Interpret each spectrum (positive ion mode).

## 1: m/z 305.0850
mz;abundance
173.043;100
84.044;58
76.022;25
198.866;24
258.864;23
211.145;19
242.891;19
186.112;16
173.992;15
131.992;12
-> Precursor loses C5H8O4 to 173.043. RT = 214 s

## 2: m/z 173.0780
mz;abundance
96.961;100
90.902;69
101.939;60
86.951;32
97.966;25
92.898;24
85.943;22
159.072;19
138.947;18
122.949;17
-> Likely inorganic or metal-containing ion. Confidence 0.80. RT = 214 s

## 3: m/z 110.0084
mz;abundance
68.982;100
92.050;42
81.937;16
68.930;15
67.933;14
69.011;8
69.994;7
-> Likely inorganic or metal-containing ion. Confidence 0.80. RT = 216 s

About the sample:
Organism or sample type: Homo sapiens
Instrument: 6540 Q-TOF LC/MS
Study design: Human MAIT cells from healthy donors were stimulated for 16 h with cytokines (IL-12/IL-18), anti-CD3/CD28 antibodies or both, and compared with unstimulated cells. The study asks how TCR-dependent and TCR-independent stimulation change the intracellular metabolome.
Time: 16 h
Material: MAIT cells (CD161+ TCR Va7.2+), intracellular extract
Treatment: anti-CD3/CD28 antibodies
Title: Metabolomics Workbench ST001653 - GNPS Mucosal-Associated-Invariant-T (MAIT) cells stimulated with IL-12/IL-12, anti-CD3/CD28 or both for 16 hours
MassIVE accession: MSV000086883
